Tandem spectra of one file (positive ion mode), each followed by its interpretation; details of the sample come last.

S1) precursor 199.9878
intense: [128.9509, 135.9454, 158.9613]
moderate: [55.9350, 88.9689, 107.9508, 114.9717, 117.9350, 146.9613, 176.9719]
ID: Likely inorganic or metal-containing ion. Estimated probability 0.80. RT = 10.2 min

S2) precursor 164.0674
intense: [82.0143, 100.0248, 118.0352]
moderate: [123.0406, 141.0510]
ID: Likely magnesium adduct ion: MgC6H10N3O+. Estimated probability 0.56. RT = 10.2 min

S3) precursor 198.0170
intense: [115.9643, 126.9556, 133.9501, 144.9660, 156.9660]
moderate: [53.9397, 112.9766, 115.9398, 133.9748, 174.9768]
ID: Likely inorganic or metal-containing ion. Estimated probability 0.80. RT = 10.3 min

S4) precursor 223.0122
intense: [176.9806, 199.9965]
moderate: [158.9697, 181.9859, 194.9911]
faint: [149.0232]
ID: Likely metal adduct ion. Estimated probability 0.66. RT = 10.1 min

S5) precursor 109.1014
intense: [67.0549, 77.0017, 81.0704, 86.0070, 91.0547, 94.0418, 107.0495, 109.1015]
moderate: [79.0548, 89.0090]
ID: The ion is C8H13+. RT = 10.3 min

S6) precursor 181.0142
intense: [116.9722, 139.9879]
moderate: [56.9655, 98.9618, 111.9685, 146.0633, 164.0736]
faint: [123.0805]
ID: Likely inorganic or metal-containing ion. Estimated probability 0.80. RT = 10.3 min

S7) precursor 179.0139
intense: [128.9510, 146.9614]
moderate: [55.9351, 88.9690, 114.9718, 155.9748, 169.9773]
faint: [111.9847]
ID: Likely inorganic or metal-containing ion. Estimated probability 0.80. RT = 10.3 min

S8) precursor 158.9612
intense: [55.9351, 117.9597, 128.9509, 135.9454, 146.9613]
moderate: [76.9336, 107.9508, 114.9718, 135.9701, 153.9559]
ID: Likely inorganic or metal-containing ion. Estimated probability 0.80. RT = 10.2 min

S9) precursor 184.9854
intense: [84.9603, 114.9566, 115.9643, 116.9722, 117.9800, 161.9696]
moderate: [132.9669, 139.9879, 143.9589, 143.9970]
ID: Likely inorganic or metal-containing ion. Estimated probability 0.80. RT = 10.1 min

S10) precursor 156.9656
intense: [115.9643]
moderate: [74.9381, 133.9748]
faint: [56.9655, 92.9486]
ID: Likely inorganic or metal-containing ion. Estimated probability 0.80. RT = 10.2 min

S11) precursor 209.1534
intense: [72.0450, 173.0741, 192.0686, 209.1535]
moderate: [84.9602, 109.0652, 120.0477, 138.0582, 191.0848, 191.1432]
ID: The ion is C13H21O2+. A better scan would help confirm this. Some main peaks are unassigned, so the spectrum may be mixed. RT = 10.4 min

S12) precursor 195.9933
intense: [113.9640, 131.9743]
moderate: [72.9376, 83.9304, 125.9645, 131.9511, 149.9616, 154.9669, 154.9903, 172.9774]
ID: Likely inorganic or metal-containing ion. Estimated probability 0.80. RT = 10.2 min

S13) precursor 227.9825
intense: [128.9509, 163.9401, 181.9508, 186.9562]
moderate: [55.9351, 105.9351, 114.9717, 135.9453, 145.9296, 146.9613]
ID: Likely inorganic or metal-containing ion. Estimated probability 0.80. RT = 10.4 min

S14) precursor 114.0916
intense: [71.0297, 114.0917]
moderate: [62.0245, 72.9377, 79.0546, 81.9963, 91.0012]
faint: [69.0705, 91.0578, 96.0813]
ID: Tentative composition C6H12NO+. RT = 10.3 min

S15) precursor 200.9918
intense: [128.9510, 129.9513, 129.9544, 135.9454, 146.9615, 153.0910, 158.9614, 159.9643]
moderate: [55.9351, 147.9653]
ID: Likely inorganic or metal-containing ion. Estimated probability 0.80. RT = 10.2 min

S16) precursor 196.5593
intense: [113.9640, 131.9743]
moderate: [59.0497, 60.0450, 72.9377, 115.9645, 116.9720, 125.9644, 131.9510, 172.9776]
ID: Likely inorganic or metal-containing ion. Estimated probability 0.80. RT = 10.2 min

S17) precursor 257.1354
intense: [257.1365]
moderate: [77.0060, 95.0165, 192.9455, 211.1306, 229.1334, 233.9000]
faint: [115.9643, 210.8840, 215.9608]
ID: Mass differences fit CH2O2 to 211.1306. RT = 10.3 min

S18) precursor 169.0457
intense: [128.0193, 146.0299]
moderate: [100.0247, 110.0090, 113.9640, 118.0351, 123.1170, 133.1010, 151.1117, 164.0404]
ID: No confident match or formula. RT = 10.2 min

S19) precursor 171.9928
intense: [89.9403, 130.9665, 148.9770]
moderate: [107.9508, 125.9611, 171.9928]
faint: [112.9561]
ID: Likely inorganic or metal-containing ion. Estimated probability 0.80. RT = 10.2 min

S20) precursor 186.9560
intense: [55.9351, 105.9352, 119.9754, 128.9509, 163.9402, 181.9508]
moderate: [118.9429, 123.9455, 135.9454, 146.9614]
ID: Likely inorganic or metal-containing ion. Estimated probability 0.80. RT = 10.3 min

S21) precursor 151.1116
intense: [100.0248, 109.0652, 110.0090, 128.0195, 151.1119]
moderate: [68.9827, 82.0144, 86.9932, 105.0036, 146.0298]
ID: C10H15O+; most likely C10H14O as [M+H]+. No structure assigned. Some main peaks are unassigned, so the spectrum may be mixed. RT = 10.2 min

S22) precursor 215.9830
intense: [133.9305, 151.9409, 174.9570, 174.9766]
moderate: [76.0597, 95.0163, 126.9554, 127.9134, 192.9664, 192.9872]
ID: Likely inorganic or metal-containing ion. Estimated probability 0.80. RT = 10.2 min

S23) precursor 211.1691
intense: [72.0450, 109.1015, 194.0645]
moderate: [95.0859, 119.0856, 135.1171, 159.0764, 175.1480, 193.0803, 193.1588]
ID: C13H23O2+; most likely C13H22O2 as [M+H]+. No structure assigned. Some main peaks are unassigned, so the spectrum may be mixed. RT = 10.4 min

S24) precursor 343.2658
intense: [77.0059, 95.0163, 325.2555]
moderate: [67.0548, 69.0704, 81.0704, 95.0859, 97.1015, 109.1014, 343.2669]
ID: C20H39O2S+; most likely C20H38O2S as [M+H]+. No structure assigned. Estimated probability 0.75. RT = 10.3 min.
Peak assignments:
  343.2669: C20H39O2S+ precursor
  109.1014: C8H13+
  97.1015: C7H13+
  95.0859: C7H11+
  95.0163: C2H7O2S+
  81.0704: C6H9+
  77.0059: C2H5OS+
  69.0704: C5H9+
  67.0548: C5H7+
Possible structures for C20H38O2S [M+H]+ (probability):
  CCCCCC=CCC=CCCCCCCCCS(=O)CCO (in silico) (0.18)
  none of these (0.82)

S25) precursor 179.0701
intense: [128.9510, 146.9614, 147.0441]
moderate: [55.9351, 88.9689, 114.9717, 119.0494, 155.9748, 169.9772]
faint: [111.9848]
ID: The ion is C10H11O3+. Some main peaks are unassigned, so the spectrum may be mixed. RT = 10.4 min

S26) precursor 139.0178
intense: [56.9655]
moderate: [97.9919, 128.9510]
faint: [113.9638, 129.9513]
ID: Likely inorganic or metal-containing ion. Estimated probability 0.80. RT = 10.3 min

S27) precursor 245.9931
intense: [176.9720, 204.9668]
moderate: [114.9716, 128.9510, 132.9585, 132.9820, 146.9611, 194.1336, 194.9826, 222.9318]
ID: Likely inorganic or metal-containing ion. Estimated probability 0.80. RT = 10.2 min

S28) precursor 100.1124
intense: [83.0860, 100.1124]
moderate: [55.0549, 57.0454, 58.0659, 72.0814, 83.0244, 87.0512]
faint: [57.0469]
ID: C6H14N+; most likely C6H13N as [M+H]+. No structure assigned. Estimated probability 0.86. RT = 10.1 min.
Peak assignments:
  100.1124: C6H14N+ precursor
  83.0860: C6H11+ loss of NH3
  72.0814: C4H10N+ loss of C2H4
  58.0659: C3H8N+ loss of C3H6
  55.0549: C4H7+ loss of C2H7N
Possible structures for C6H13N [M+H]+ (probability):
  Cyclohexylamine, NC1CCCCC1 (0.39)
  none of these (0.61)

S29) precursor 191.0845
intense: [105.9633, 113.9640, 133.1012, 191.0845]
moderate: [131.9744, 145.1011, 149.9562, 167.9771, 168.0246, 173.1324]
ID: Unknown. RT = 10.4 min

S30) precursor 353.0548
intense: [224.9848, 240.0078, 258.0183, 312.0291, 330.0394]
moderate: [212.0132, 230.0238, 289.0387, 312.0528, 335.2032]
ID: Likely iron adduct ion: FeC14H19NO6+. Estimated probability 0.54. RT = 10.3 min

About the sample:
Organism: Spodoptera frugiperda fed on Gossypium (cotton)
MS platform: Q Exactive
Preparation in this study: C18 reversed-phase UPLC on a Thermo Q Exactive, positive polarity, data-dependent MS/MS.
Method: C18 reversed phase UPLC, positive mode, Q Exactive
Material: larval faeces
Title: Massive Cotton pos gutcontent faeces
